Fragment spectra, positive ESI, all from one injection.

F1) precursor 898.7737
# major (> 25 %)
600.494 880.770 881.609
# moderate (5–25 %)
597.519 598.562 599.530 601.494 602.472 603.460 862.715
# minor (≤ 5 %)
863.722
Ion formula probably C57H102NO6+. The selected precursor is its M+2 isotope peak. RT = 1609 s

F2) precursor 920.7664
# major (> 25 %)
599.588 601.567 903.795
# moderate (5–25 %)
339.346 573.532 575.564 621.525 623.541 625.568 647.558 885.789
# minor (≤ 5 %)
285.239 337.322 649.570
Ion formula probably C59H102NO6+. Estimated probability 0.88. RT = 1599 s.
Peak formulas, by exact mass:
647.558 C41H75O5+
625.568 C46H73+
623.541 C42H71O3+
621.525 C42H69O3+
601.567 C44H73+

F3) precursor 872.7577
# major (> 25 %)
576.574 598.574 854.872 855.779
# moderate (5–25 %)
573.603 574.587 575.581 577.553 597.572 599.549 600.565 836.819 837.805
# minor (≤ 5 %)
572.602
Ion formula probably C55H100NO6+. The selected precursor is its M+2 isotope peak. RT = 1605 s

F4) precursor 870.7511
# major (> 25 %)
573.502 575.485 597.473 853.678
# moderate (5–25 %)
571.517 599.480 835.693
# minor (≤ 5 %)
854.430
Composition C55H100NO6+; not identified further. A better scan would help confirm this. Some main peaks are unassigned, so the spectrum may be mixed. RT = 1603 s

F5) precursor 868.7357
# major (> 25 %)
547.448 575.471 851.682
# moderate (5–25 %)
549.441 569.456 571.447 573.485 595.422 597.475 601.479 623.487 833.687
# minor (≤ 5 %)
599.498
Ion formula probably C55H98NO6+. Some main peaks are unassigned, so the spectrum may be mixed. RT = 1588 s

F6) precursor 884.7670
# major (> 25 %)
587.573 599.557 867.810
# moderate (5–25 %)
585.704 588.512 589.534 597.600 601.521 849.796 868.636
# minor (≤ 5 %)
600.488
Ion formula probably C56H102NO6+. Some main peaks are unassigned, so the spectrum may be mixed. RT = 1612 s

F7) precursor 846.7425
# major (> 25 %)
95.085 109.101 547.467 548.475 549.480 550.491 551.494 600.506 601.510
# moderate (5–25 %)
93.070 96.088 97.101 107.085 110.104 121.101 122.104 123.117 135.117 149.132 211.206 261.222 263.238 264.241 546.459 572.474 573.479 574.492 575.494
Composition C53H98NO6+; not identified further. The selected precursor is its M+2 isotope peak. RT = 1601 s

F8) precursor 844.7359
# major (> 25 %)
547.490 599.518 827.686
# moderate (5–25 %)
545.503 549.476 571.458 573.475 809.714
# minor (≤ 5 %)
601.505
Ion formula probably C53H98NO6+. RT = 1598 s

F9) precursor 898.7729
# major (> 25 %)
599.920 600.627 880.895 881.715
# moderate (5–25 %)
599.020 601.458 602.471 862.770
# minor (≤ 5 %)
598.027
Ion formula probably C57H102NO6+. The selected precursor is its M+2 isotope peak. RT = 1601 s

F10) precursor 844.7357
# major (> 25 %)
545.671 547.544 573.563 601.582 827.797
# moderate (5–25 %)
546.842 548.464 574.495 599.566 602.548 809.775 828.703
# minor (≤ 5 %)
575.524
Ion formula probably C53H98NO6+. RT = 1590 s

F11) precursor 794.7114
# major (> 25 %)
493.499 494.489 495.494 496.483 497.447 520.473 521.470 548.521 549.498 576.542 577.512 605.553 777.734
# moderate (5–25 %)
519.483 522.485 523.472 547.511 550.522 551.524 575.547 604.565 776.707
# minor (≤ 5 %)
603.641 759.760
Composition C49H94NO6+; not identified further. The selected precursor is its M+2 isotope peak. RT = 1588 s

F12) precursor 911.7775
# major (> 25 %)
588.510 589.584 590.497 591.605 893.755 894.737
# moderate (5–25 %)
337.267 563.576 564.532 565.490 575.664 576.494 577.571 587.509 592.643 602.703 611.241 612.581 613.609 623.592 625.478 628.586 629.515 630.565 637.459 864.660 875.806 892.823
Ion formula probably C57H103N2O6+. This ion alone may not settle the call. RT = 1609 s

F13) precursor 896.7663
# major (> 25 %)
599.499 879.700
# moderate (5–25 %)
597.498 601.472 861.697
Ion formula probably C57H102NO6+. Some main peaks are unassigned, so the spectrum may be mixed. RT = 1605 s

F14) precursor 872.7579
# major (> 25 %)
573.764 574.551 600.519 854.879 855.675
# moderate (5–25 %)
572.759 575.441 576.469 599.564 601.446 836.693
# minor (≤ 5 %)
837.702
Ion formula probably C55H100NO6+. The selected precursor is its M+2 isotope peak. RT = 1596 s

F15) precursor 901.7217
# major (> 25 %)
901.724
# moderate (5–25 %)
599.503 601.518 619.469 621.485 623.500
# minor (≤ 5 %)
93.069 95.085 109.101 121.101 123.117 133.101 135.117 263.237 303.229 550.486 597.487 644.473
Ion formula probably C57H98NaO6+. RT = 1603 s.
Peak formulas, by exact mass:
901.724 C57H98NaO6+ precursor
303.229 C18H32NaO2+
263.237 C18H31O+
135.117 C10H15+
121.101 C9H13+
109.101 C8H13+
95.085 C7H11+

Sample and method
Organism: Homo sapiens
Preparation in this study: Modified Folch chloroform/methanol extraction of 25 µL plasma; reversed-phase CSH C18 LC with positive ESI on an LTQ Orbitrap Velos; Agilent 6560 IM-QTOF also used.
Study design: Plasma lipidomics of two patient cohorts sampled before and one hour after an intervention: exercise treadmill testing or a planned myocardial infarction. Each patient serves as their own control.
This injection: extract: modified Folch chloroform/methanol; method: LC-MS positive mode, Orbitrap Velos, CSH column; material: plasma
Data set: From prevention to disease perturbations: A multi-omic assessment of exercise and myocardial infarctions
